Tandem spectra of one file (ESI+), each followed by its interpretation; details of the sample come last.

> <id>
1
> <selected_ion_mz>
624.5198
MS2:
MZ 55.0551 rel 330 id C4H7+
MZ 57.0343 rel 188 id C3H5O+
MZ 57.0708 rel 336 id C4H9+
MZ 67.0550 rel 367 id C5H7+
MZ 69.0706 rel 368 id C5H9+
MZ 79.0551 rel 435 id C6H7+
MZ 81.0707 rel 507 id C6H9+
MZ 83.0863 rel 332 id C6H11+
MZ 91.0548 rel 223 id C7H7+
MZ 93.0706 rel 559 id C7H9+
MZ 95.0860 rel 474 id C7H11+
MZ 105.0705 rel 186 id C8H9+
MZ 107.0860 rel 269 id C8H11+
MZ 119.0857 rel 137 id C9H11+
MZ 121.1015 rel 278 id C9H13+
MZ 135.1170 rel 171 id C10H15+
MZ 173.1332 rel 167 id C13H17+
MZ 261.2219 rel 321 id C18H29O+
MZ 311.2586 rel 775 id C19H35O3+
MZ 313.2751 rel 204 id C19H37O3+
MZ 335.2578 rel 1000
MZ 571.4729 rel 215 id C37H63O4+ (2 H2O + NH3 lost)
//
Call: Ion formula C37H70NO6+; adduct and structure open. Estimated probability 0.98. Collision energy 27.5.

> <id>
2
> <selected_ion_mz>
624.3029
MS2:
MZ 60.0453 rel 50 id C2H6NO+
MZ 70.0660 rel 1000 id C4H8N+
MZ 86.0971 rel 198 id C5H12N+
MZ 98.0607 rel 55 id C5H8NO+
MZ 115.0870 rel 45 id C5H11N2O+
MZ 118.0655 rel 99 id C8H8N+
MZ 120.0811 rel 42 id C8H10N+
MZ 136.0758 rel 52 id C8H10NO+
MZ 137.0711 rel 42 id C7H9N2O+
MZ 146.0602 rel 207 id C9H8NO+
MZ 172.1122 rel 261 id C12H14N+
MZ 183.1494 rel 82 id C10H19N2O+
MZ 211.1443 rel 113 id C11H19N2O2+
MZ 216.1259 rel 74 id C11H14N5+
MZ 233.0922 rel 96 id C12H13N2O3+
MZ 236.1070 rel 60 id C16H14NO+
MZ 282.1129 rel 47 id C17H16NO3+
MZ 356.1969 rel 144 id C20H26N3O3+
MZ 414.1669 rel 41 id C21H24N3O6+
MZ 511.2192 rel 218 id C26H31N4O7+
MZ 624.3029 rel 501 id precursor
//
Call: Likely formula C32H41N5O8 ([M+H]+, ion C32H42N5O8+). Estimated probability 0.81. Collision energy 27.5.

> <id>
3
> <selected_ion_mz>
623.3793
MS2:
MZ 55.0552 rel 259 id C4H7+
MZ 67.0551 rel 1000 id C5H7+
MZ 69.0344 rel 298 id C4H5O+
MZ 79.0549 rel 433 id C6H7+
MZ 81.0343 rel 462 id C5H5O+
MZ 81.0706 rel 566 id C6H9+
MZ 83.0498 rel 231 id C5H7O+
MZ 91.0548 rel 346 id C7H7+
MZ 93.0705 rel 431 id C7H9+
MZ 95.0861 rel 347 id C7H11+
MZ 97.0291 rel 170 id C5H5O2+
MZ 105.0705 rel 242 id C8H9+
MZ 107.0860 rel 217 id C8H11+
MZ 109.1017 rel 567 id C8H13+
MZ 119.0859 rel 237 id C9H11+
MZ 121.1016 rel 177 id C9H13+
MZ 131.0859 rel 219 id C10H11+
MZ 133.1015 rel 220 id C10H13+
MZ 173.1177 rel 177 id C9H17O3+
MZ 229.1434 rel 331 id C12H21O4+
MZ 307.2264 rel 171
MZ 605.3679 rel 485
//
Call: Best ion formula, uncertain: C34H55O10+. Estimated probability 0.56. Collision energy 27.5.

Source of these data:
Species named by the depositors: Solanum nigrum
Acquired on: Q Exactive
Project: Reference metabolome of Solanum nigrum, several tissues, redundant spectra removed
